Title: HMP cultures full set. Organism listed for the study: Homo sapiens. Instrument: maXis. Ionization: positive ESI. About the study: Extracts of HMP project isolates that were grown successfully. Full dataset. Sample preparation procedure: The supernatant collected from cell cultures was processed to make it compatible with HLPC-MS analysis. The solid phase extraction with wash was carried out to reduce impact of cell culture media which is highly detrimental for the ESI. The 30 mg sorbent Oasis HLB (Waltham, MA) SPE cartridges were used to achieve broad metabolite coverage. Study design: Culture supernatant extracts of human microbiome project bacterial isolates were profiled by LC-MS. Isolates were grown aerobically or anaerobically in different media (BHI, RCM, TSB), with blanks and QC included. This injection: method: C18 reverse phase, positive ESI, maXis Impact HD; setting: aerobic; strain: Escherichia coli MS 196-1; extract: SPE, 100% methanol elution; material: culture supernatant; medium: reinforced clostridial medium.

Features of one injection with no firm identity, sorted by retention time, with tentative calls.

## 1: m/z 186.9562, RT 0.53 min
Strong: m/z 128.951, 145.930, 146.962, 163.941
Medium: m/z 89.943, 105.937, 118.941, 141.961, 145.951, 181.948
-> Likely inorganic or metal-containing ion. (p = 0.80)

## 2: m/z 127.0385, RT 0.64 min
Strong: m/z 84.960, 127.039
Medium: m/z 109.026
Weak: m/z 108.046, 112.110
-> Ion formula probably C6H7O3+. This scan alone may not settle the call.

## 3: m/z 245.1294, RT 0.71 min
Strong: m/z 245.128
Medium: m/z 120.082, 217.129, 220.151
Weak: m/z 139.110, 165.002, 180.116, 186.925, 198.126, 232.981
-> Composition C14H17N2O2+; not identified further. This scan alone may not settle the call.

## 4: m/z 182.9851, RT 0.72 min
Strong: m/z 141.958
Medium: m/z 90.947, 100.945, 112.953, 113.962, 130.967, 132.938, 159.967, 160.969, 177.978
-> Likely inorganic or metal-containing ion. This scan alone may not settle the call. (p = 0.78)

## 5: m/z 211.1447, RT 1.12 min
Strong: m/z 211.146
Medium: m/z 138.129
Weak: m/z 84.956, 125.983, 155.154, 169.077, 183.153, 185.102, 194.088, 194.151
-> Fragments with one fitting formula: 155.154 C9H19N2+. No confident formula. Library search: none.

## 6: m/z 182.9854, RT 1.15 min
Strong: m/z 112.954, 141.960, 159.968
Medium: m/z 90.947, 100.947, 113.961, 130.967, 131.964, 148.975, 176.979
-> Likely inorganic or metal-containing ion. This scan alone may not settle the call. (p = 0.78)

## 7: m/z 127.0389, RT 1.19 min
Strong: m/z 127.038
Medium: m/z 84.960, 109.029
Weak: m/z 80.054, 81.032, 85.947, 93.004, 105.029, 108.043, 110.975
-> Composition C6H7O3+; not identified further.

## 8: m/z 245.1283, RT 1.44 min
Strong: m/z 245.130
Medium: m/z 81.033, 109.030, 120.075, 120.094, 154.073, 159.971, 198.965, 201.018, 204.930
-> Likely formula C14H16N2O2 ([M+H]+, ion C14H17N2O2+).

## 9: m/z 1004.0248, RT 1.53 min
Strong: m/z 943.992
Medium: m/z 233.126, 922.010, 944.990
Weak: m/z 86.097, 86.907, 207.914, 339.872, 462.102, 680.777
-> Fragments with one fitting formula: 86.097 C5H12N+. No confident formula. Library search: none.

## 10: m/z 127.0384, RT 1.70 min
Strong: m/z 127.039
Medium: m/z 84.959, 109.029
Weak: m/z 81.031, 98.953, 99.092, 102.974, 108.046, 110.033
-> Composition C6H7O3+; not identified further. This scan alone may not settle the call.

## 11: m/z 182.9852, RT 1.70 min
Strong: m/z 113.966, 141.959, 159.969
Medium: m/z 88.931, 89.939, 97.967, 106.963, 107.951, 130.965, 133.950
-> Likely inorganic or metal-containing ion. This scan alone may not settle the call. (p = 0.78)

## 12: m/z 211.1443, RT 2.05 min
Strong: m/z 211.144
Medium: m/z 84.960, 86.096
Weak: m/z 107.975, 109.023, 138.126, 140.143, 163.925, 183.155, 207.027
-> Ion formula probably C11H19N2O2+.

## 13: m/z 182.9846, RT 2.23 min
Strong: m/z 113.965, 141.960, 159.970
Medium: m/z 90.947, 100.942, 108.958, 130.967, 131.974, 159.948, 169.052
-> Likely inorganic or metal-containing ion. This scan alone may not settle the call. (p = 0.78)

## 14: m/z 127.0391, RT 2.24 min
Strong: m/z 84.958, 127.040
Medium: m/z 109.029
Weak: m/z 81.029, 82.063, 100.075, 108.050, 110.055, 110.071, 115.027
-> Ion formula probably C6H7O3+.

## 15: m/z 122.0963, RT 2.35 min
Strong: m/z 105.071 [C8H9+ loss of NH3]
Medium: m/z 78.986
Weak: m/z 79.044, 80.980, 81.942, 104.006, 109.028, 110.012, 113.965, 115.939
-> Composition C8H12N+; not identified further. This scan alone may not settle the call. (p = 0.96)
